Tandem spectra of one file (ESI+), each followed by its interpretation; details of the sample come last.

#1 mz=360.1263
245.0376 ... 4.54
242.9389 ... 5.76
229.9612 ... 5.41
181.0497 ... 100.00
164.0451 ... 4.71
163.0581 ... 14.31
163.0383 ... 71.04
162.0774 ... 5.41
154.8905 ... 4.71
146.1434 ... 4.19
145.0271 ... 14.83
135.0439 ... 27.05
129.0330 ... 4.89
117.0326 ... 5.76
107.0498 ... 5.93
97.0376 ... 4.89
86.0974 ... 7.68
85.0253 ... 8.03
[M+NH4]+ of C15H18O9; probably Glucocaffeic acid, O=C(O)C=Cc1ccc(OC2OC(CO)C(O)C(O)C2O)c(O)c1 or a near isomer. Likely class: Organooxygen compounds. (p = 0.88). Retention 287 s.
Possible structures for C15H18O9 [M+NH4]+ (probability): Glucocaffeic acid, O=C(O)C=Cc1ccc(OC2OC(CO)C(O)C(O)C2O)c(O)c1 22% | Caffeic acid 3-glucoside, O=C(O)C=Cc1ccc(O)c(OC2OC(CO)C(O)C(O)C2O)c1 21% | Caffeic acid hexoside, O=C(C=Cc1ccc(O)c(O)c1)OC1OC(CO)C(O)C(O)C1O 11% | something else 46%
Peak assignments: 107.0498 C7H7O+ | 117.0326 C8H5O+ | 129.0330 C9H5O+ | 135.0439 C8H7O2+ | 145.0271 C9H5O2+ | 163.0383 C9H7O3+ (C6H15NO6 lost) | 181.0497 C9H9O4+ (C6H13NO5 lost)

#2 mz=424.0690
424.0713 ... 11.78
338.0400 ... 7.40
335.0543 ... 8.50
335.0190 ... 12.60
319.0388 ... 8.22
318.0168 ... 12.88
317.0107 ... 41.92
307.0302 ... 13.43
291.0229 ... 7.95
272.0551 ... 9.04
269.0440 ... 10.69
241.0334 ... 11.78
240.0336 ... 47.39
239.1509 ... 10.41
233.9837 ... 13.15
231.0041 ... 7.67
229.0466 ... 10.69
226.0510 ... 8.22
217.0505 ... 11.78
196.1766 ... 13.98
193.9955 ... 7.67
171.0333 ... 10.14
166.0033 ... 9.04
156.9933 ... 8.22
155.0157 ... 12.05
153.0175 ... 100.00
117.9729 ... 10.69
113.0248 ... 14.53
Ion C18H18NO9S+, likely [M+H]+ of C18H17NO9S; structure open. A better scan would help confirm this. (p = 0.91). Retention 298 s.
Possible structures for C18H17NO9S [M+H]+ (probability): NC(CSc1c(C2Oc3cc(O)cc(O)c3C(=O)C2O)ccc(O)c1O)C(=O)O (in silico) 10% | NC(CSc1cc(C2Oc3cc(O)cc(O)c3C(=O)C2O)cc(O)c1O)C(=O)O (in silico) 3% | something else 87%
Peak assignments: 153.0175 C7H5O4+ | 155.0157 C7H7O2S+ | 171.0333 C7H9NO2S+• | 217.0505 C12H9O4+ | 241.0334 C10H9O7+ (C8H9NO2S lost) | 269.0440 C15H9O5+ (C3H9NO4S lost) | 272.0551 C14H10NO5+ (C4H8O4S lost) | 317.0107 C15H9O6S+ (C3H9NO3 lost) | 335.0190 C15H11O7S+ (C3H7NO2 lost) | 424.0713 precursor

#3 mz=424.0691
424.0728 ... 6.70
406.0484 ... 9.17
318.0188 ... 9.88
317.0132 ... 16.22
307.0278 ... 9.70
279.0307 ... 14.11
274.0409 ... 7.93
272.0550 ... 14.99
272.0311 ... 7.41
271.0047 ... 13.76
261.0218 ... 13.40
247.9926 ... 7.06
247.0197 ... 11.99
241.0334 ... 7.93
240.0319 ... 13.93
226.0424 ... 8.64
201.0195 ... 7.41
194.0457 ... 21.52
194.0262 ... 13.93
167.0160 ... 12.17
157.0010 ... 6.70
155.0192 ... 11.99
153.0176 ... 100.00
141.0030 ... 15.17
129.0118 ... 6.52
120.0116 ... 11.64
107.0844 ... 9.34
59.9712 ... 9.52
Ion C18H18NO9S+, likely [M+H]+ of C18H17NO9S; structure open. A better scan would help confirm this. (p = 0.91). Retention 300 s.
Possible structures for C18H17NO9S [M+H]+ (probability): NC(CSc1c(C2Oc3cc(O)cc(O)c3C(=O)C2O)ccc(O)c1O)C(=O)O (in silico) 10% | NC(CSc1cc(C2Oc3cc(O)cc(O)c3C(=O)C2O)cc(O)c1O)C(=O)O (in silico) 3% | something else 87%
Peak assignments: 107.0844 C8H11+ | 120.0116 C3H6NO2S+ | 141.0030 C2H5O7+ | 153.0176 C7H5O4+ | 167.0160 C8H7O2S+ | 194.0262 C9H8NO2S+ | 194.0457 C9H8NO4+ | 240.0319 C10H10NO4S+ (C8H8O5 lost) | 241.0334 C10H9O7+ (C8H9NO2S lost) | 272.0550 C14H10NO5+ (C4H8O4S lost) | 279.0307 C13H11O5S+ (C5H7NO4 lost) | 307.0278 C14H11O6S+ (C4H7NO3 lost) | 424.0728 precursor

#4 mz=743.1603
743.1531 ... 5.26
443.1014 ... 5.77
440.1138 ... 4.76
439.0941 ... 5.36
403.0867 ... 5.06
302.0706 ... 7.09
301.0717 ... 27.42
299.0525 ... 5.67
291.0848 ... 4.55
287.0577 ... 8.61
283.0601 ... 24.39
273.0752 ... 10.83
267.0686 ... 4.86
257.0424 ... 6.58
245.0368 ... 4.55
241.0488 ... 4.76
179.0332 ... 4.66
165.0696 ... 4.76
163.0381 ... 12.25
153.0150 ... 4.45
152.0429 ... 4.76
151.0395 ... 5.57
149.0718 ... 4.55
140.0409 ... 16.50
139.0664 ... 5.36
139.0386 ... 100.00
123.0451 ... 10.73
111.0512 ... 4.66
Ion formula probably C36H32NaO16+. A better scan would help confirm this. (p = 0.75). Retention 307 s.
Peak assignments: 139.0386 C7H7O3+ | 151.0395 C8H7O3+ | 153.0150 C5H6NaO4+ | 163.0381 C9H7O3+ | 165.0696 C13H9+ | 179.0332 C9H7O4+ | 241.0488 C14H9O4+ | 273.0752 C15H13O5+ | 283.0601 C16H11O5+ | 301.0717 C16H13O6+ | 439.0941 C28H16NaO4+ | 743.1531 precursor

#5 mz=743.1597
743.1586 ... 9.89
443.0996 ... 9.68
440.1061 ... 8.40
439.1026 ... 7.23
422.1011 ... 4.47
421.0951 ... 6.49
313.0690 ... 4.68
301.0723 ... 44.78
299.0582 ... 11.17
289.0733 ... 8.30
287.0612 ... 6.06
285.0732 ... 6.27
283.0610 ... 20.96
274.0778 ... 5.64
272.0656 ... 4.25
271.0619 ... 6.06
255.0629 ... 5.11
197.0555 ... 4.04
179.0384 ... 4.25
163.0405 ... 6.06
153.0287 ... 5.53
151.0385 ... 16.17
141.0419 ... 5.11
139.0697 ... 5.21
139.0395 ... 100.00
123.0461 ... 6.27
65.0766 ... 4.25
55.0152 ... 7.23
Ion formula probably C35H35O16S+. A better scan would help confirm this. (p = 0.80). Retention 308 s.
Peak assignments: 123.0461 C4H11O2S+ | 139.0395 C7H7O3+ | 151.0385 C8H7O3+ | 255.0629 C15H11O4+ | 271.0619 C12H15O5S+ | 287.0612 C8H15O11+ | 289.0733 C12H17O6S+ | 301.0723 C13H17O6S+ | 743.1586 precursor

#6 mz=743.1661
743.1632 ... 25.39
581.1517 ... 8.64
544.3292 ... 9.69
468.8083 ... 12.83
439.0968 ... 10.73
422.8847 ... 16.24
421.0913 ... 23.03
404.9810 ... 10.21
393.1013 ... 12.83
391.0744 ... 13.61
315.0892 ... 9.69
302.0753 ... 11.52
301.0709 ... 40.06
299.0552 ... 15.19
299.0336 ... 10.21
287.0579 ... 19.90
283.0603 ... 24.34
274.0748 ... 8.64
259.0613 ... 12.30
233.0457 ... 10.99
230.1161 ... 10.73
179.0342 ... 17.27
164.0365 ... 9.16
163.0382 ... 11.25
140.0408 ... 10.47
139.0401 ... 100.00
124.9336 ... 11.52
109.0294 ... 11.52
Ion formula probably C35H35O16S+. A better scan would help confirm this. (p = 0.80). Retention 319 s.
Peak assignments: 163.0382 C9H7O3+ | 179.0342 C9H7O4+ | 283.0603 C16H11O5+ | 299.0552 C16H11O6+ | 439.0968 C27H19O4S+ | 743.1632 precursor

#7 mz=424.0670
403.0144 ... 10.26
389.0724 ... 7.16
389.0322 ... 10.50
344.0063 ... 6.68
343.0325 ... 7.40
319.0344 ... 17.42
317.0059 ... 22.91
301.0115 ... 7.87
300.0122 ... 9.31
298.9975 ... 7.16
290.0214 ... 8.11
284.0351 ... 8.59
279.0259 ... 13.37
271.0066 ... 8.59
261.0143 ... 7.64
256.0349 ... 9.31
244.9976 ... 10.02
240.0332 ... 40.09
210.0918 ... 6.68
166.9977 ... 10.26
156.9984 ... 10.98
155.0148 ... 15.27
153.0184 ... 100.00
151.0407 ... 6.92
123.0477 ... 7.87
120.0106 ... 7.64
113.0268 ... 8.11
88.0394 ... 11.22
Ion C18H18NO9S+, likely [M+H]+ of C18H17NO9S; structure open. A better scan would help confirm this. (p = 0.90). Retention 333 s.
Peak assignments: 88.0394 C3H6NO2+ | 120.0106 C3H6NO2S+ | 123.0477 C4H11O2S+ | 153.0184 C7H5O4+ | 155.0148 C7H7O2S+ | 156.9984 C2H5O8+ | 210.0918 C14H12NO+ | 244.9976 C8H7NO6S+• | 284.0351 C15H10NO3S+ (C3H8O6 lost) | 319.0344 C11H13NO8S+• | 344.0063 C12H10NO9S+ (C6H8 lost) | 389.0322 C18H13O8S+ (H2O + NH3 lost)

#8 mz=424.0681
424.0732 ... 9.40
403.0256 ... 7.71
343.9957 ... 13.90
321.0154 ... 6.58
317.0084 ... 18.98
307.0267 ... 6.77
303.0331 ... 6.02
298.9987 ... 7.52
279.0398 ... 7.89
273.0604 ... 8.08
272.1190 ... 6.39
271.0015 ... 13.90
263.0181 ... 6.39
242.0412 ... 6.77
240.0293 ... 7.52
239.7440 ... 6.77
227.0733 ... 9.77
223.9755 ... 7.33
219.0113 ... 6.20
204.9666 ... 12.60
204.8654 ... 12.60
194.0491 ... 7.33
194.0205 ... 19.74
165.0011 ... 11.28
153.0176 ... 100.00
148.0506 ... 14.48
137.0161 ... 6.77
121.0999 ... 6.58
Ion C18H18NO9S+, likely [M+H]+ of C18H17NO9S; structure open. A better scan would help confirm this. (p = 0.91). Retention 334 s.
Possible structures for C18H17NO9S [M+H]+ (probability): NC(CSc1c(C2Oc3cc(O)cc(O)c3C(=O)C2O)ccc(O)c1O)C(=O)O (in silico) 10% | NC(CSc1cc(C2Oc3cc(O)cc(O)c3C(=O)C2O)cc(O)c1O)C(=O)O (in silico) 3% | something else 87%
Peak assignments: 121.0999 C9H13+ | 148.0506 C9H8O2+• | 153.0176 C7H5O4+ | 165.0011 C8H5O2S+ | 194.0205 C9H6O5+• | 194.0491 C6H12NO4S+ | 204.9666 C5H3NO6S+• | 263.0181 C12H7O7+ (C6H11NO2S lost) | 273.0604 C11H13O8+ (C7H5NOS lost) | 303.0331 C15H11O5S+ (C3H7NO4 lost) | 307.0267 C14H11O6S+ (C4H7NO3 lost) | 317.0084 C15H9O6S+ (C3H9NO3 lost) | 424.0732 precursor

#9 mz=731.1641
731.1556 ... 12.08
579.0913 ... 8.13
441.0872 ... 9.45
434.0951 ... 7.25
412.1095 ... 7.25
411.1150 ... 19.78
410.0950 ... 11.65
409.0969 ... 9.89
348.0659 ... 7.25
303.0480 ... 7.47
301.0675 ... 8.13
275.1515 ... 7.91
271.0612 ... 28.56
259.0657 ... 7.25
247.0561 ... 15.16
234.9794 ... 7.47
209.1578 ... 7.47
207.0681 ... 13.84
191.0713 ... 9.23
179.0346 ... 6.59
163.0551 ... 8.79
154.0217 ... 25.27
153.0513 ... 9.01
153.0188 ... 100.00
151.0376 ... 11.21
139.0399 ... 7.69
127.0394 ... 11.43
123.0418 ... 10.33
Ion formula probably C30H35O21+. (p = 0.58). Retention 340 s.
Peak assignments: 127.0394 C6H7O3+ | 151.0376 C8H7O3+ | 153.0188 C7H5O4+ | 163.0551 C13H7+ | 179.0346 C9H7O4+ | 259.0657 C7H15O10+ | 271.0612 C15H11O5+ | 301.0675 C16H13O6+ | 303.0480 C15H11O7+ | 409.0969 C15H21O13+ | 411.1150 C15H23O13+ | 441.0872 C15H21O15+

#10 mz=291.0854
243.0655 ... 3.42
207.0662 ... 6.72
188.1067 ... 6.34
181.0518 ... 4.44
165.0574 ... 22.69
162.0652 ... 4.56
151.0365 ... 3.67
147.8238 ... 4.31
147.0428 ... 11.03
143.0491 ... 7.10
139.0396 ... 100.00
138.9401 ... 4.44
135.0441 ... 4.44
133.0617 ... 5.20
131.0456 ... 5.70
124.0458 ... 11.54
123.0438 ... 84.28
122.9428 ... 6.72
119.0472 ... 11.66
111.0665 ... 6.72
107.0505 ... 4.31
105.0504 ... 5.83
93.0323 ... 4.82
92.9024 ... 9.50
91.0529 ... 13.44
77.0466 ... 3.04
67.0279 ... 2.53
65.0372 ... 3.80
[M+H]+ of C15H14O6; probably epicatechin, Oc1cc(O)c2c(c1)OC(c1ccc(O)c(O)c1)C(O)C2 or a near isomer. A better scan would help confirm this. (p = 0.72). Retention 348 s.
Possible structures for C15H14O6 [M+H]+ (probability): epicatechin, Oc1cc(O)c2c(c1)OC(c1ccc(O)c(O)c1)C(O)C2 32% | 3`,4,4`,5,7-Pentahydroxyflavan, Oc1cc(O)c2c(c1)OC(c1ccc(O)c(O)c1)CC2O 8% | something else 60%
Peak assignments: 91.0529 C7H7+ | 93.0323 C6H5O+ (C9H10O5 lost) | 123.0438 C7H7O2+ (C8H8O4 lost) | 135.0441 C8H7O2+ (C7H8O4 lost) | 139.0396 C7H7O3+ (C8H8O3 lost) | 143.0491 C10H7O+ (C5H8O5 lost) | 147.0428 C9H7O2+ (C6H8O4 lost) | 207.0662 C11H11O4+ (C4H4O2 lost)

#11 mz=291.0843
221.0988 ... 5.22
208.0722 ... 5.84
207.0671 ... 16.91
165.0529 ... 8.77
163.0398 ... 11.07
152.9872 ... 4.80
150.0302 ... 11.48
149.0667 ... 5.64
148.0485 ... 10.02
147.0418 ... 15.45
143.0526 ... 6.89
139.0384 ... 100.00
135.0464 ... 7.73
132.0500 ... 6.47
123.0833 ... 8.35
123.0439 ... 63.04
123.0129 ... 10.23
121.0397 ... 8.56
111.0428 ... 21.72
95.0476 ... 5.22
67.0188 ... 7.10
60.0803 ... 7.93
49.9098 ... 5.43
[M+H]+ of C15H14O6, probably epicatechin, Oc1cc(O)c2c(c1)OC(c1ccc(O)c(O)c1)C(O)C2. (p = 0.78). Retention 352 s.
Possible structures for C15H14O6 [M+H]+ (probability): epicatechin, Oc1cc(O)c2c(c1)OC(c1ccc(O)c(O)c1)C(O)C2 78% | something else 22%
Peak assignments: 67.0188 C4H3O+ | 111.0428 C6H7O2+ (piece *c1ccc(O)c(O)c1) | 123.0439 C7H7O2+ (C8H8O4 lost) | 139.0384 C7H7O3+ (C8H8O3 lost) | 150.0302 C8H6O3+• | 163.0398 C9H7O3+ (C6H8O3 lost) | 165.0529 C9H9O3+ (C6H6O3 lost)

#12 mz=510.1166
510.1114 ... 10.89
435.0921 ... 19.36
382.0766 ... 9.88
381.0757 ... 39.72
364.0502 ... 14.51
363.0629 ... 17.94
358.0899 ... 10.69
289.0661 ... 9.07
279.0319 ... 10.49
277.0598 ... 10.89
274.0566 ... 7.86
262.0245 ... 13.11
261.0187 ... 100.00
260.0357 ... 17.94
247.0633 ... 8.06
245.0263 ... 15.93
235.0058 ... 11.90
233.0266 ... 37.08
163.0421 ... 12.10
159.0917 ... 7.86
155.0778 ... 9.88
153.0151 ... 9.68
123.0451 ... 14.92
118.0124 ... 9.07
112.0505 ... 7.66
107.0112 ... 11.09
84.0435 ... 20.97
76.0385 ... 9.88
Precursor loses C5H7NO3 to 381.0757. By mass alone: 76.0385 C2H6NO2+. No confident formula. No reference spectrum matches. Retention 358 s.

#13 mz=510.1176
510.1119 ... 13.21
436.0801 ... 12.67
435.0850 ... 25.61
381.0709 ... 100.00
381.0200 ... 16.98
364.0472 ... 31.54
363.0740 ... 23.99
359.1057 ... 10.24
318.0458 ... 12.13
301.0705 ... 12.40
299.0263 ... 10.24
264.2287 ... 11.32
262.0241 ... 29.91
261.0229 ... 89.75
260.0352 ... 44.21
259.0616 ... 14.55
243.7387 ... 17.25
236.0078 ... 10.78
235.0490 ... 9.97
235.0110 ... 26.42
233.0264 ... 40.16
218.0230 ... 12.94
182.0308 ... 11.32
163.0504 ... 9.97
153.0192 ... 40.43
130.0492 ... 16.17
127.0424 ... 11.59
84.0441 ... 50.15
Precursor loses C2H5NO2 to 435.0850. By mass alone: 130.0492 C5H8NO3+, 84.0441 C4H6NO+. No confident formula. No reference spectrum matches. Retention 360 s.

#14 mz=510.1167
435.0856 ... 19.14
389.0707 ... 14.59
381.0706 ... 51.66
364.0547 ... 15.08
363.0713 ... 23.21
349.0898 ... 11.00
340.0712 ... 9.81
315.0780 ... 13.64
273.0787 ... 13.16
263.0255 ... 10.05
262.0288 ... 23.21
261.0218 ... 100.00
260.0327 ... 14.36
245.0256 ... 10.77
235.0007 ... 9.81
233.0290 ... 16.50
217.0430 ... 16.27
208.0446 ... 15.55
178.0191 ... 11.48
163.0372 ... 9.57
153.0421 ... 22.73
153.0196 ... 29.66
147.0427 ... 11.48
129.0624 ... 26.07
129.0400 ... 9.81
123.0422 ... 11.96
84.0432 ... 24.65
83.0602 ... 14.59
Precursor loses C2H5NO2 to 435.0856. By mass alone: 83.0602 C4H7N2+. No confident formula. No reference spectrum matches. Retention 360 s.

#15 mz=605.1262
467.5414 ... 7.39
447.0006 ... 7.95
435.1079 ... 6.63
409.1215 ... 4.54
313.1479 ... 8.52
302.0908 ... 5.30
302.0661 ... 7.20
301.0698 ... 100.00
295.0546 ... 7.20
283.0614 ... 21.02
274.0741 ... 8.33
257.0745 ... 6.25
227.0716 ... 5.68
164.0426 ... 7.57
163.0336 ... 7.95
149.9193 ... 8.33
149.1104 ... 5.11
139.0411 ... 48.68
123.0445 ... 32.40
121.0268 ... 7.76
Ion C31H25O13+, likely [M+H]+ of C31H24O13; structure open. (p = 0.77). Retention 364 s.
Peak assignments: 123.0445 C7H7O2+ | 283.0614 C16H11O5+ | 301.0698 C16H13O6+ | 435.1079 C24H19O8+ (C7H6O5 lost)

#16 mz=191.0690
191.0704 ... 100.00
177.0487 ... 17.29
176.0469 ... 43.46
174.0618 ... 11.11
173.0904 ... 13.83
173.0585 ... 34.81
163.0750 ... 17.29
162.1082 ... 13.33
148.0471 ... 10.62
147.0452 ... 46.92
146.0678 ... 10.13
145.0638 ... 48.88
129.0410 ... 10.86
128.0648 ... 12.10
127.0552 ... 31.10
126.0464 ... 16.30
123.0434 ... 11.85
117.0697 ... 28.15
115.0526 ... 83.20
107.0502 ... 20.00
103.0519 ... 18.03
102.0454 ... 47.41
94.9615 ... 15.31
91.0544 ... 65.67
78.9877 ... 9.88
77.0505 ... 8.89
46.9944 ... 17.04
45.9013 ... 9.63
The ion is C11H11O3+. A better scan would help confirm this. Retention 375 s.

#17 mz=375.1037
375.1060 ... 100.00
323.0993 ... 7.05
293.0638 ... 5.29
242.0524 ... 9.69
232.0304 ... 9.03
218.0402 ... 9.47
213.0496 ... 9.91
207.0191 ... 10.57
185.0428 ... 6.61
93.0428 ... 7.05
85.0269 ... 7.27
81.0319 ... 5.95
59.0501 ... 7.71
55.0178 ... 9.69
Ion formula probably C18H16N4NaO4+. A better scan would help confirm this. (p = 0.71). Retention 377 s.
Peak assignments: 55.0178 C3H3O+ | 59.0501 C3H7O+ | 93.0428 C3H6N2Na+ | 185.0428 C7H6N4NaO+ (C11H10O3 lost) | 213.0496 C9H8N3NaO2+• | 242.0524 C10H9N3NaO3+ (C8H7NO lost) | 293.0638 C13H10N4NaO3+ (C5H6O lost) | 375.1060 precursor

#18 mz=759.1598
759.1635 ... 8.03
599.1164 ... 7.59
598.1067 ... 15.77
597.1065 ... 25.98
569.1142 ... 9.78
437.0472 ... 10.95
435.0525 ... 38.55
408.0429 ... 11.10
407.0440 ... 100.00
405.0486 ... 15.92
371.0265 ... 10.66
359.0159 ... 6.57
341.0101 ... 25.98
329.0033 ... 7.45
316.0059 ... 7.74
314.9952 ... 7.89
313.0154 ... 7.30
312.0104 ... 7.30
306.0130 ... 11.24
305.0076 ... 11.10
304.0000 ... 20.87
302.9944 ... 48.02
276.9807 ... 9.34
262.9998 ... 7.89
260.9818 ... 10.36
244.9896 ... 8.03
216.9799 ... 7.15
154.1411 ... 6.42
Precursor loses C6H10O5 to 597.1065, C12H20O10 to 435.0525. No confident formula. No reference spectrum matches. Retention 379 s.

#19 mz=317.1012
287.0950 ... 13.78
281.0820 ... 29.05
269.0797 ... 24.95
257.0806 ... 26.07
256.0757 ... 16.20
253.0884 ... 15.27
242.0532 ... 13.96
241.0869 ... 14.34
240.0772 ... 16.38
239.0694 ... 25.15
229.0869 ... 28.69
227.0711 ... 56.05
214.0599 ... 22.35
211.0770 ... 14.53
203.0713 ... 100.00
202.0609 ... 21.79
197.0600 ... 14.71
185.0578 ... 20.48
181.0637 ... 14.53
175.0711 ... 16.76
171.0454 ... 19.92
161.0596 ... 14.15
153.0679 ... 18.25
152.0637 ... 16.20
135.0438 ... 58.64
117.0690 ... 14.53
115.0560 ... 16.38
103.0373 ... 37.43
Ion C17H17O6+, likely [M+H]+ of C17H16O6; structure open. (p = 0.90). Retention 379 s.
Peak assignments: 117.0690 C9H9+ | 135.0438 C8H7O2+ (C9H10O4 lost) | 161.0596 C10H9O2+ (C7H8O4 lost) | 181.0637 C13H9O+ (C4H8O5 lost) | 185.0578 C12H9O2+ (C5H8O4 lost) | 197.0600 C13H9O2+ (C4H8O4 lost) | 202.0609 C12H10O3+• | 203.0713 C12H11O3+ (C5H6O3 lost) | 227.0711 C14H11O3+ (C3H6O3 lost) | 229.0869 C14H13O3+ (C3H4O3 lost) | 239.0694 C15H11O3+ (C2H6O3 lost) | 240.0772 C15H12O3+• | 241.0869 C15H13O3+ (C2H4O3 lost) | 257.0806 C15H13O4+ (C2H4O2 lost) | 269.0797 C16H13O4+ (CH4O2 lost) | 281.0820 C17H13O4+ (2 H2O lost)

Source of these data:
Organism or sample type: Nepenthes x ventrata
Acquired on: Bruker Daltonics maXis series
Preparation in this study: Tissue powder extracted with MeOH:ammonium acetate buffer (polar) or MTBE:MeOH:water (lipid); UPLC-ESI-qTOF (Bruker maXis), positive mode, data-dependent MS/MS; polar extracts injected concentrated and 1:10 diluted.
Sample: treatment: untreated (no prey); method: concentrated injection, positive mode; extract: polar (methanol buffer); material: pitcher tissue; time: 72 h
Project: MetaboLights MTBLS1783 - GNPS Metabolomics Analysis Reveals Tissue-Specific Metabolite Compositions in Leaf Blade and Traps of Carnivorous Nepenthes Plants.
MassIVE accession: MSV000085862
